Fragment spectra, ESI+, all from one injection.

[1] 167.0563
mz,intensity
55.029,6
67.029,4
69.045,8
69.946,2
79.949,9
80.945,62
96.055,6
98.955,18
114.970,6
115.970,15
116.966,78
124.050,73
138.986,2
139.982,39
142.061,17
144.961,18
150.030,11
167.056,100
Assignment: Ion C6H7N4O2+, likely [M+H]+ of C6H6N4O2; structure open. Much of the strong signal is not assigned to this ion.

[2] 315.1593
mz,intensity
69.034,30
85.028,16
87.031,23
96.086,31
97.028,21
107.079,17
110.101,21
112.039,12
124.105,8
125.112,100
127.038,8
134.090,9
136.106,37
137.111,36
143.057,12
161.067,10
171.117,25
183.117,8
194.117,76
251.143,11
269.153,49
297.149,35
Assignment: Losses from the precursor: H2O to 297.149, CH2O2 to 269.153, CH2O2 + H2O to 251.143. Low-mass fragments fit 171.117 C13H15+, 112.039 C5H6NO2+, 97.028 C5H5O2+, 85.028 C4H5O2+, 69.034 C4H5O+.

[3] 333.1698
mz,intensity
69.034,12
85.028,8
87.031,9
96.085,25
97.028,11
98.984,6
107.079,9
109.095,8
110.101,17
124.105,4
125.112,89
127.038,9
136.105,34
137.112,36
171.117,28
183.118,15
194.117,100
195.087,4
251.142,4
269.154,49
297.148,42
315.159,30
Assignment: Tentative composition C19H25O5+. The call may need more than this one scan. Much of the strong signal is not assigned to this ion.

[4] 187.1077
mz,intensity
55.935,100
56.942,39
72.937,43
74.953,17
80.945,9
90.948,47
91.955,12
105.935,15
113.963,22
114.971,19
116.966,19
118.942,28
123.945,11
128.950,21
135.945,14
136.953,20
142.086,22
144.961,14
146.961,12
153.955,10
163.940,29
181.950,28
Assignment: Tentative composition C8H15N2O3+. The call may need more than this one scan. Much of the strong signal is not assigned to this ion.

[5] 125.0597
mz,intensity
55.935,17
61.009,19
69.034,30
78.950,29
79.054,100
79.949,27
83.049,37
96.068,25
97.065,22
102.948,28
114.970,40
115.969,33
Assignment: Ion C7H9O2+, likely [M+H]+ of C7H8O2; structure open.

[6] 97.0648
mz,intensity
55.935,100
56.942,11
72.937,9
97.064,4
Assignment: Tentative composition C6H9O+. The call may need more than this one scan. Much of the strong signal is not assigned to this ion.

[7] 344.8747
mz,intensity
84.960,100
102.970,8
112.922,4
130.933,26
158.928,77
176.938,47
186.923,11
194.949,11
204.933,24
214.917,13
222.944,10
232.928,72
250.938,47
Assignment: Reads as inorganic or metal-containing ion.

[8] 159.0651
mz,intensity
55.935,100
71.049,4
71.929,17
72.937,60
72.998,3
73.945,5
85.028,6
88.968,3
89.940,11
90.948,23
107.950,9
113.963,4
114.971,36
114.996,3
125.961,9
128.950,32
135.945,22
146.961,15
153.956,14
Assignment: Reads as inorganic or metal-containing ion.

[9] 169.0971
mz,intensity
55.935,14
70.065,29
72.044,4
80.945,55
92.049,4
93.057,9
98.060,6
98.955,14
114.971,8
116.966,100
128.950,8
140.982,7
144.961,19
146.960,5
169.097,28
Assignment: Tentative composition C8H13N2O2+. The call may need more than this one scan. Much of the strong signal is not assigned to this ion.

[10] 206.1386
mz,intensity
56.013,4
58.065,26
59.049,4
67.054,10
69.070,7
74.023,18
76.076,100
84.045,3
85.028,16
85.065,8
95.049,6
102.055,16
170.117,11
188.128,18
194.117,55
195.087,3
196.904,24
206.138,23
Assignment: [M+H]+ of C9H19NO4; best candidate, uncertain: Dexpanthenol, CC(C)(CO)C(O)C(=O)NCCCO.
Peak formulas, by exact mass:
206.138: C9H20NO4+ (precursor)
188.128: C9H18NO3+ (H2O lost)
170.117: C9H16NO2+ (2 H2O lost)
102.055: C4H8NO2+ (C5H12O2 lost)
95.049: C6H7O+ (C3H13NO3 lost)
85.065: C5H9O+ (C4H11NO3 lost)
85.028: C4H5O2+ (C5H15NO2 lost)
76.076: C3H10NO+ (C6H10O3 lost)
74.023: C2H4NO2+ (C7H16O2 lost)
69.070: C5H9+ (C4H11NO4 lost)
67.054: C5H7+ (C4H13NO4 lost)
58.065: C3H8N+ (C6H12O4 lost)
Ranked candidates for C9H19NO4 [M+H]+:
Dexpanthenol, CC(C)(CO)C(O)C(=O)NCCCO: 50%
2,4-dihydroxy-N-(3-hydroxypropyl)-2,3-dimethylbutanamide, CC(CO)C(C)(O)C(=O)NCCCO: 6%
CC(C)(CO)C(O)C(=O)OCCCN (in silico): 6%
none of these: 38%

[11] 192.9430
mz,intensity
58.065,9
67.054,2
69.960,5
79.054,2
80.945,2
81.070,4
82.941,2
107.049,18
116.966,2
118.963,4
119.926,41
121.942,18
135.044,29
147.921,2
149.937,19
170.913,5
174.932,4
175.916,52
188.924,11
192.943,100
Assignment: Reads as inorganic or metal-containing ion.

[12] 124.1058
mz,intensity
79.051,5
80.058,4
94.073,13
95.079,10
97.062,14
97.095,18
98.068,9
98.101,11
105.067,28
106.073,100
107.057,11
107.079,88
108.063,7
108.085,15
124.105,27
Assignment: Losses from the precursor: NH3 to 107.079, HCN to 97.095.

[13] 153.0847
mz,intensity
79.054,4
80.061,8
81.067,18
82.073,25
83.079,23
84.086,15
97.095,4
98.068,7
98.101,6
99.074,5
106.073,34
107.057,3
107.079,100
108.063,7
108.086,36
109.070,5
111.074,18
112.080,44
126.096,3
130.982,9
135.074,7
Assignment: Losses from the precursor: C2H2O to 111.074, CH2O2 to 107.079.

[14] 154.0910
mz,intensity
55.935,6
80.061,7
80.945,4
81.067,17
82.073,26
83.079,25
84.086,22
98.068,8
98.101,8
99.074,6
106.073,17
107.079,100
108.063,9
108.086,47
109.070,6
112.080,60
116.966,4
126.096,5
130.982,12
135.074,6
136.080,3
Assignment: Losses from the precursor: C2H2O to 112.080, CH2O2 to 108.086.

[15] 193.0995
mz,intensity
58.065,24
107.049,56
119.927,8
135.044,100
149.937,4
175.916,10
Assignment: Low-mass fragments fit 58.065 C3H8N+.

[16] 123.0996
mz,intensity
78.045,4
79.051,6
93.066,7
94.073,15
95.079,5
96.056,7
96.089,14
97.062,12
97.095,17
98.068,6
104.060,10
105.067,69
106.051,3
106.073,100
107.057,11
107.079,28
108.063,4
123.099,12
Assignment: Losses from the precursor: NH3 to 106.073, HCN to 96.089.

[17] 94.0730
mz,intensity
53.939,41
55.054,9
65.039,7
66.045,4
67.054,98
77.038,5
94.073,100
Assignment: Not annotated.

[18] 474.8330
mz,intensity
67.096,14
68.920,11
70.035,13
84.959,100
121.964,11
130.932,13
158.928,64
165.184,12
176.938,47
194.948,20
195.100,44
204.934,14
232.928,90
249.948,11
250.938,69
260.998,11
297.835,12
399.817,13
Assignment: Reads as inorganic or metal-containing ion.

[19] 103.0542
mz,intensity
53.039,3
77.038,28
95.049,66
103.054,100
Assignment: The ion is C8H7+.

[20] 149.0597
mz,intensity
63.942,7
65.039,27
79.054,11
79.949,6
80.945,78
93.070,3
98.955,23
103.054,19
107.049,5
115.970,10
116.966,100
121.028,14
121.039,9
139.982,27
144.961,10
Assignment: The ion is C9H9O2+. Much of the strong signal is not assigned to this ion.

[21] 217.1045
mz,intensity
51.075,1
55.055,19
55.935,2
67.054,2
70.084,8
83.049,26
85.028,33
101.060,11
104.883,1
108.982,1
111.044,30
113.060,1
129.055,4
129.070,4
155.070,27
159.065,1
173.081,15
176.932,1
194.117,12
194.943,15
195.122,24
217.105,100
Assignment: Candidate ion formulas, none certain: C8H18NaO5+ (64% of fragment height). Low-mass fragments fit 129.070 C10H9+, 55.055 C4H7+.

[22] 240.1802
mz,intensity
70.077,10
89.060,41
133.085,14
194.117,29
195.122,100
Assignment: [M+NH4]+ of C10H22O5; best candidate, uncertain: 3,6,9,12-Tetraoxatetradecan-1-ol, CCOCCOCCOCCOCCO. Likely class: Organooxygen compounds.
Peak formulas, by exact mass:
195.122: C8H19O5+ (C2H7N lost)
89.060: C4H9O2+ (C6H17NO3 lost)
Ranked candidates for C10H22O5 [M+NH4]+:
3,6,9,12-Tetraoxatetradecan-1-ol, CCOCCOCCOCCOCCO: 60%
none of these: 40%
